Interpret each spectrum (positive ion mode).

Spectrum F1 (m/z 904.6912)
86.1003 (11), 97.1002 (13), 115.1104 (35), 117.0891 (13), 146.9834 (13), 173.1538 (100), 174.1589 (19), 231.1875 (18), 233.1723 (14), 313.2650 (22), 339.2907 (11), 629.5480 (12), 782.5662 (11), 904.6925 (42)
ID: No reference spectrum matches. Formula: undetermined. Fragments with one fitting formula: 97.1002 C7H13+. Elutes at 6.0 min.

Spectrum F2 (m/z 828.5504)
146.9813 (66, C2H5NaO4P+), 184.0462 (13), 184.0719 (72), 623.5024 (24, C41H67O4+), 645.4821 (100), 646.4868 (33), 647.5036 (45), 648.4968 (18, C42H66NO4+), 649.4853 (14), 652.6274 (13), 769.4792 (62), 770.4717 (22, C42H70NNaO8P+ (C4H10 lost)), 771.4843 (18), 828.5560 (46, C46H80NNaO8P+ precursor)
ID: Likely the lipid PC 38:6 (C46H80NO8P, [M+Na]+). Confidence 0.76. Elutes at 6.0 min.

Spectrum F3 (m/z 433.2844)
188.1060 (57, C12H14NO+), 202.1205 (12), 203.1167 (32, C12H15N2O+), 214.1206 (17), 216.1361 (100), 217.1399 (15), 231.1480 (42, C14H19N2O+), 375.2062 (66, C24H27N2O2+ (C4H10 lost)), 376.2096 (13), 377.2214 (39, C24H29N2O2+ (C4H8 lost)), 416.2536 (25), 417.2586 (16), 418.2578 (13), 433.2825 (35, C28H37N2O2+ precursor)
ID: Composition C28H37N2O2+; not identified further. Class: Quinolines and derivatives. A better scan would help confirm this. Confidence 0.97. Elutes at 6.4 min.

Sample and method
Organism: Mus musculus
Mass spectrometer: impact
Material: feces
Genotype: ApoE knockout
Project: ApoE-Knockout Mice Hypoxia Antibiotics
